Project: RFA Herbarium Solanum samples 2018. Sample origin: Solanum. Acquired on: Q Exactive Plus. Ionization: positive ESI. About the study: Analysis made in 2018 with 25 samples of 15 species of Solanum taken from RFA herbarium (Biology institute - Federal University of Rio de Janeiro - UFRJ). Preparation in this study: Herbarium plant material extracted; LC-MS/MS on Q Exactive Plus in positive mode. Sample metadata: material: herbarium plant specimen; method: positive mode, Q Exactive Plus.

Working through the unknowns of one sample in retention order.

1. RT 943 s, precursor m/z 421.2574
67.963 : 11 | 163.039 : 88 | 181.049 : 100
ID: Ion formula probably C24H37O6+.
Annotated peaks: 181.049 = C9H9O4+; 163.039 = C9H7O3+

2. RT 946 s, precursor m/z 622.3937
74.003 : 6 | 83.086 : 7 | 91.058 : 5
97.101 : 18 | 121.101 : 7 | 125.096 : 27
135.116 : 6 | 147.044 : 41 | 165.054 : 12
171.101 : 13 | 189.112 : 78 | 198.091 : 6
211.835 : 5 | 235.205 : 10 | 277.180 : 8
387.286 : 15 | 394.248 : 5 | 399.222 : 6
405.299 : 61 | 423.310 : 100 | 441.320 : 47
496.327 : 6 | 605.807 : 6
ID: Candidate ion formulas, none certain: C34H56NO9+ (86% of fragment height). Assuming C34H56NO9+: peaks explained: 496.327 C27H46NO7+, 441.320 C25H45O6+, 423.310 C25H43O5+, 405.299 C25H41O4+, 277.180 C17H25O3+, 235.205 C16H27O+, 198.091 C13H12NO+, 189.112 C9H17O4+, 171.101 C9H15O3+, 165.054 C9H9O3+, 147.044 C9H7O2+, 135.116 C10H15+, 125.096 C8H13O+, 121.101 C9H13+, 97.101 C7H13+, 83.086 C6H11+. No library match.

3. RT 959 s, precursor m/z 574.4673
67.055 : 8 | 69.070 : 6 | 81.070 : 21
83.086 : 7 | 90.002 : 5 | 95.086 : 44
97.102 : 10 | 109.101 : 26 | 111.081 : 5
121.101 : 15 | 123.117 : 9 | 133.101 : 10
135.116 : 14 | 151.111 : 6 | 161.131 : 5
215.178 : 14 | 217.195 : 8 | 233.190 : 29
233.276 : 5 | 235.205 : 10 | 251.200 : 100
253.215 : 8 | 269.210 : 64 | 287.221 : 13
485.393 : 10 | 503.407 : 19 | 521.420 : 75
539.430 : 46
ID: Ion formula probably C32H64NO7+.
Annotated peaks: 539.430 = C32H59O6+; 521.420 = C32H57O5+; 287.221 = C16H31O4+; 269.210 = C16H29O3+; 253.215 = C16H29O2+; 251.200 = C16H27O2+; 235.205 = C16H27O+; 233.190 = C16H25O+; 217.195 = C16H25+; 215.178 = C16H23+; 161.131 = C12H17+; 151.111 = C10H15O+; 135.116 = C10H15+; 133.101 = C10H13+; 123.117 = C9H15+; 121.101 = C9H13+; 111.081 = C7H11O+; 109.101 = C8H13+; 97.102 = C7H13+; 95.086 = C7H11+; 83.086 = C6H11+; 81.070 = C6H9+; 69.070 = C5H9+; 67.055 = C5H7+

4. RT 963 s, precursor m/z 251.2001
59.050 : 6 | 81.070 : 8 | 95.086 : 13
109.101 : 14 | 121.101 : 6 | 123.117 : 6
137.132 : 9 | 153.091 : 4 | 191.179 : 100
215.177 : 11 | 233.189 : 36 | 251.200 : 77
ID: [M+H]+ of C16H26O2; best candidate, uncertain: Sclareolide, CC1(C)CCCC2(C)C1CCC1(C)OC(=O)CC12.
Annotated peaks: 251.200 = C16H27O2+ (precursor); 233.189 = C16H25O+; 191.179 = C14H23+; 153.091 = C9H13O2+; 137.132 = C10H17+; 123.117 = C9H15+; 121.101 = C9H13+; 109.101 = C8H13+; 95.086 = C7H11+; 81.070 = C6H9+; 59.050 = C3H7O+
Ranked candidates for C16H26O2 [M+H]+: Sclareolide, CC1(C)CCCC2(C)C1CCC1(C)OC(=O)CC12: 64%; CC1CCC2C(C)(C)CCCC23OC(=O)CC13C: 7%; CC1CC2C(C)(C)CCCC2(C)C2CC(=O)OC12: 6%; CC1CCC2C(C)(C)CCCC23CC(=O)OC13C: 5%; CC1CCCC2(C)C1CCC(C)C21CCC(=O)O1: 3%; none of these: 15%

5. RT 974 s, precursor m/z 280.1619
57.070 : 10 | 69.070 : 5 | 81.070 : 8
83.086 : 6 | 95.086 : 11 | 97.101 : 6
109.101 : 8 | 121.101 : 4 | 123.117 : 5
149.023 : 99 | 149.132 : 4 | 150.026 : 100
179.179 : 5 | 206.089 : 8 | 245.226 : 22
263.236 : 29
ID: Fragments with one fitting formula: 123.117 C9H15+, 109.101 C8H13+, 97.101 C7H13+, 95.086 C7H11+, 83.086 C6H11+, 81.070 C6H9+. No formula scored well. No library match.

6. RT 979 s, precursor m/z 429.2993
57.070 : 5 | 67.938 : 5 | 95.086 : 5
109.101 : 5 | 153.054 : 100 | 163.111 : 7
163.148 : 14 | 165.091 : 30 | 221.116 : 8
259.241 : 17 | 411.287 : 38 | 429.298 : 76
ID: Ion C27H41O4+, likely [M+H]+ of C27H40O4; structure open.
Annotated peaks: 429.298 = C27H41O4+ (precursor); 259.241 = C19H31+; 221.116 = C13H17O3+; 165.091 = C10H13O2+; 163.148 = C12H19+; 163.111 = C11H15O+; 153.054 = C8H9O3+; 109.101 = C8H13+; 95.086 = C7H11+; 57.070 = C4H9+
Ranked candidates for C27H40O4 [M+H]+: Pycnophorin, CC(C)=CCCC1C(=O)CCC2CC(C)(CCc3c(O)c(C)c(C)oc3=O)CCC21C: 15%; Cc1oc(=O)c2c(c1C)OC1(C)CCC3C(C)(CCC4C(C)(C)C(O)CCC43C)C1C2: 11%; Metarhizin C, C=C1CCC2C(C)(CCC=C(C)C)C(O)CCC2(C)C1Cc1c(O)c(C)c(C)oc1=O: 8%; none of these: 66%

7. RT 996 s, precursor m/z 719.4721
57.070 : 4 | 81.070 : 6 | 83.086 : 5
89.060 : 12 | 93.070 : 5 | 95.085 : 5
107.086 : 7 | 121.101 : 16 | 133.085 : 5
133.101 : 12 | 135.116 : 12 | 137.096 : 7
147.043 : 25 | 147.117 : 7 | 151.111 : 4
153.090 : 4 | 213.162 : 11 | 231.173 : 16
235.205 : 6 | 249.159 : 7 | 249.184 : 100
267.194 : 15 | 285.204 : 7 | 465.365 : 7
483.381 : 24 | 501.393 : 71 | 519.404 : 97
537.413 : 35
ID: Fragments with one fitting formula: 147.117 C11H15+, 137.096 C9H13O+, 135.116 C10H15+, 133.101 C10H13+, 121.101 C9H13+, 107.086 C8H11+, 95.085 C7H11+, 93.070 C7H9+, 89.060 C4H9O2+, 81.070 C6H9+. No formula scored well. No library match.

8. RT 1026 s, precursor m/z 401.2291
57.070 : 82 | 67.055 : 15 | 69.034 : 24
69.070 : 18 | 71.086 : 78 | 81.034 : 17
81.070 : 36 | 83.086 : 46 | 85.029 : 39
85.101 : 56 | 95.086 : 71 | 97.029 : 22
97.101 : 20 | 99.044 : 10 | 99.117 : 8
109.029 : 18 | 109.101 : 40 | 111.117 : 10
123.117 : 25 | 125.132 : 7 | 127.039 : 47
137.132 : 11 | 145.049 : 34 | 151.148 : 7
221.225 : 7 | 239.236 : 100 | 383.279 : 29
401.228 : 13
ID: Ion formula probably C22H34NaO5+. Another ion of the same compound would help confirm this.
Annotated peaks: 401.228 = C22H34NaO5+ (precursor); 239.236 = C16H31O+; 221.225 = C16H29+; 151.148 = C11H19+; 145.049 = C6H9O4+; 137.132 = C10H17+; 127.039 = C6H7O3+; 125.132 = C9H17+; 123.117 = C9H15+; 111.117 = C8H15+; 109.101 = C8H13+; 109.029 = C6H5O2+; 99.117 = C7H15+; 99.044 = C5H7O2+; 97.101 = C7H13+; 97.029 = C5H5O2+; 95.086 = C7H11+; 85.101 = C6H13+; 85.029 = C4H5O2+; 83.086 = C6H11+; 81.070 = C6H9+; 81.034 = C5H5O+; 71.086 = C5H11+; 69.070 = C5H9+; 69.034 = C4H5O+; 67.055 = C5H7+; 57.070 = C4H9+

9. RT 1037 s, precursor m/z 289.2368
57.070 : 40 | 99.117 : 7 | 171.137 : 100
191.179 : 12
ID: [M+H]+ of C16H32O4; best candidate, uncertain: 2-(2-butoxyethoxy)ethyl 2-ethylhexanoate, CCCCOCCOCCOC(=O)C(CC)CCCC. Class: Fatty Acyls.
Annotated peaks: 191.179 = C14H23+; 171.137 = C10H19O2+; 99.117 = C7H15+; 57.070 = C4H9+
Ranked candidates for C16H32O4 [M+H]+: 2-(2-butoxyethoxy)ethyl 2-ethylhexanoate, CCCCOCCOCCOC(=O)C(CC)CCCC: 51%; none of these: 49%

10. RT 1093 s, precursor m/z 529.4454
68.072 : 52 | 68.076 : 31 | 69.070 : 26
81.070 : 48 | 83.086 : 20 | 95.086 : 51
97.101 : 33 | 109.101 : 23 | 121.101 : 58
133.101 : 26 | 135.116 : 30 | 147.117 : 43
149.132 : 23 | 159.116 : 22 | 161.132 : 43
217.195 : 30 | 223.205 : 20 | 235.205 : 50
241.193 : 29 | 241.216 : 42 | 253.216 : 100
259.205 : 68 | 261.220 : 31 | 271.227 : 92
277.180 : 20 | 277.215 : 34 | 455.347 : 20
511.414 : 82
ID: Fragments with one fitting formula: 161.132 C12H17+, 149.132 C11H17+, 147.117 C11H15+, 135.116 C10H15+, 133.101 C10H13+, 121.101 C9H13+, 109.101 C8H13+, 97.101 C7H13+, 95.086 C7H11+, 83.086 C6H11+, 81.070 C6H9+, 69.070 C5H9+. No formula scored well. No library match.

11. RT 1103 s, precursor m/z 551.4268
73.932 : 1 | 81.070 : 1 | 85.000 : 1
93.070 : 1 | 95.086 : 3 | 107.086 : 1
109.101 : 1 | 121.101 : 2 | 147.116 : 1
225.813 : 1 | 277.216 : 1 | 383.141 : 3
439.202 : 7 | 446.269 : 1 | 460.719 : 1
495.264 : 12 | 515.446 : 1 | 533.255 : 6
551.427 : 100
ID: Fragments with one fitting formula: 121.101 C9H13+, 109.101 C8H13+, 95.086 C7H11+, 93.070 C7H9+, 81.070 C6H9+. No formula scored well. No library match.

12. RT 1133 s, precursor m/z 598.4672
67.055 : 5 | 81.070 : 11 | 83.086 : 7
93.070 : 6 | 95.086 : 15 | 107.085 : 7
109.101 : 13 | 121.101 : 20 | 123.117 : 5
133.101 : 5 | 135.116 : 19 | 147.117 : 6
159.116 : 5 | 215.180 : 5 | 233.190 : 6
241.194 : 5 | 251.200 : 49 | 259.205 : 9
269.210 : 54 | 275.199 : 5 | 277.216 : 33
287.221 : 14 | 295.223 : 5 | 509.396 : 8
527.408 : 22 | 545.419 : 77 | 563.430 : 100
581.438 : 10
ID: Ion formula probably C34H64NO7+.
Annotated peaks: 563.430 = C34H59O6+; 545.419 = C34H57O5+; 527.408 = C34H55O4+; 287.221 = C16H31O4+; 277.216 = C18H29O2+; 275.199 = C18H27O2+; 269.210 = C16H29O3+; 259.205 = C18H27O+; 251.200 = C16H27O2+; 241.194 = C18H25+; 233.190 = C16H25O+; 159.116 = C12H15+; 147.117 = C11H15+; 135.116 = C10H15+; 133.101 = C10H13+; 123.117 = C9H15+; 121.101 = C9H13+; 109.101 = C8H13+; 107.085 = C8H11+; 95.086 = C7H11+; 93.070 = C7H9+; 83.086 = C6H11+; 81.070 = C6H9+; 67.055 = C5H7+

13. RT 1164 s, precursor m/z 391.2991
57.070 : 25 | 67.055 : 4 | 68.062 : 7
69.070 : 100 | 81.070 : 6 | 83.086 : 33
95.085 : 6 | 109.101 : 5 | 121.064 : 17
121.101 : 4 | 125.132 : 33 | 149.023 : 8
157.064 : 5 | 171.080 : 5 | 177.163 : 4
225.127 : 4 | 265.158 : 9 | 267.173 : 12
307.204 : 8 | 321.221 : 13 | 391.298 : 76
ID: Fragments with one fitting formula: 125.132 C9H17+, 121.064 C8H9O+, 95.085 C7H11+, 83.086 C6H11+, 81.070 C6H9+. No formula scored well. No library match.

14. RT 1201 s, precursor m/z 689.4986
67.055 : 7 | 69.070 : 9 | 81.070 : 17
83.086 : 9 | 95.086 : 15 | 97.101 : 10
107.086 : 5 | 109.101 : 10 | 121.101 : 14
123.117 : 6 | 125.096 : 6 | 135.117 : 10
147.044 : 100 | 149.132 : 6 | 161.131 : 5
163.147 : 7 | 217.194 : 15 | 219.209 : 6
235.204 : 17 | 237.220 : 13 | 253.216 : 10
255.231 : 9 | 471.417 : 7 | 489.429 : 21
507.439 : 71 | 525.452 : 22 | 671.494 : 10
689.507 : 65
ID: Fragments with one fitting formula: 149.132 C11H17+, 135.117 C10H15+, 123.117 C9H15+, 121.101 C9H13+, 109.101 C8H13+, 107.086 C8H11+, 97.101 C7H13+, 95.086 C7H11+, 83.086 C6H11+, 81.070 C6H9+, 69.070 C5H9+, 67.055 C5H7+. Candidate ion formulas, none certain: C41H69O8+ (88% of fragment height). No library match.

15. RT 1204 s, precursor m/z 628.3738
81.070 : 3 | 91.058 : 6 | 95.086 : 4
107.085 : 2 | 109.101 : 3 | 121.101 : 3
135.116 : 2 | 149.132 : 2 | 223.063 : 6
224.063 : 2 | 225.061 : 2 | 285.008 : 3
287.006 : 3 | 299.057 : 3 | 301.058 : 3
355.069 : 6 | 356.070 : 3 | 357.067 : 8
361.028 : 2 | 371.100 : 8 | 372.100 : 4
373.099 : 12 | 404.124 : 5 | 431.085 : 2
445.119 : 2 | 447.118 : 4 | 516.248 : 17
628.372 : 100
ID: Reads as siloxane background ion.

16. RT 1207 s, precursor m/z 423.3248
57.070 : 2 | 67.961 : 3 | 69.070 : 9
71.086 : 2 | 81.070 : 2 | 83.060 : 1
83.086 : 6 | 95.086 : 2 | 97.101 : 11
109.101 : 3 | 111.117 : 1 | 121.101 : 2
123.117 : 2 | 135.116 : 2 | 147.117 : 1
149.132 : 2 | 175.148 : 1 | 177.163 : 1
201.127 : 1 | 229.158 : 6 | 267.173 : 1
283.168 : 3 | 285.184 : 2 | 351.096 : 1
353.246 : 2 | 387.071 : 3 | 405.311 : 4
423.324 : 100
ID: Ion formula probably C29H43O2+.
Annotated peaks: 423.324 = C29H43O2+ (precursor); 353.246 = C24H33O2+; 285.184 = C19H25O2+; 283.168 = C19H23O2+; 267.173 = C19H23O+; 229.158 = C16H21O+; 201.127 = C14H17O+; 177.163 = C13H21+; 175.148 = C13H19+; 149.132 = C11H17+; 147.117 = C11H15+; 135.116 = C10H15+; 123.117 = C9H15+; 121.101 = C9H13+; 111.117 = C8H15+; 109.101 = C8H13+; 97.101 = C7H13+; 95.086 = C7H11+; 83.086 = C6H11+; 81.070 = C6H9+; 71.086 = C5H11+; 69.070 = C5H9+; 57.070 = C4H9+
Ranked candidates for C29H42O2 [M+H]+: CC(=CC(C)C1CCC(=O)C23C=CC4=CC(=O)CCC4(C)C2CCC13C)C(C)C(C)C: 30%; none of these: 70%

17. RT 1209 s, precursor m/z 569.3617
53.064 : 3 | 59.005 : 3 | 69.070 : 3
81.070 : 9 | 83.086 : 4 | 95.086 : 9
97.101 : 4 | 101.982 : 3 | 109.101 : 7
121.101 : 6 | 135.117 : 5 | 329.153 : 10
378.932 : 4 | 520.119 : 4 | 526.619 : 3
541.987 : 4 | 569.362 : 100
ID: [M+K]+ of C30H58O5S; a weak lead is CCCCCCCCCCCCOC(=O)CCSCCC(=O)OCCCCCCC(O)CCCCC or something close to it. Another ion of the same compound would help confirm this.
Annotated peaks: 569.362 = C30H58KO5S+ (precursor); 329.153 = C15H30KO3S+; 135.117 = C10H15+; 121.101 = C9H13+; 109.101 = C8H13+; 97.101 = C7H13+; 95.086 = C7H11+; 83.086 = C6H11+; 81.070 = C6H9+; 69.070 = C5H9+

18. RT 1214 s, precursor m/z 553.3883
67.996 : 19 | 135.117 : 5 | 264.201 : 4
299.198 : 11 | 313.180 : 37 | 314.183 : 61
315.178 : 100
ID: Ion formula probably C35H53O5+. This scan alone may not settle the call. Some main peaks are unassigned, so the spectrum may be mixed.

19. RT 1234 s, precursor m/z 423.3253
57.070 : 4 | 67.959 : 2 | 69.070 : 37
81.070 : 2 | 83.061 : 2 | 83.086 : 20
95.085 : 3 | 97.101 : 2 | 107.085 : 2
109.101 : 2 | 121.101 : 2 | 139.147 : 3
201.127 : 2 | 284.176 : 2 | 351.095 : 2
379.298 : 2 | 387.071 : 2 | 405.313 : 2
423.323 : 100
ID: Ion C29H43O2+, likely [M+H]+ of C29H42O2; structure open.
Annotated peaks: 423.323 = C29H43O2+ (precursor); 405.313 = C29H41O+; 379.298 = C27H39O+; 201.127 = C14H17O+; 139.147 = C10H19+; 121.101 = C9H13+; 109.101 = C8H13+; 107.085 = C8H11+; 97.101 = C7H13+; 95.085 = C7H11+; 83.086 = C6H11+; 81.070 = C6H9+; 69.070 = C5H9+; 57.070 = C4H9+
Ranked candidates for C29H42O2 [M+H]+: CCC(C=CC(C)C1CCC2C3=CC(=O)C4=CC(=O)CCC4(C)C3CCC21C)C(C)C: 15%; CCC(C=CC(C)C1CCC2C3=C(CCC21C)C1(C)CCC(=O)CC1=CC3=O)C(C)C (in silico): 5%; none of these: 80%
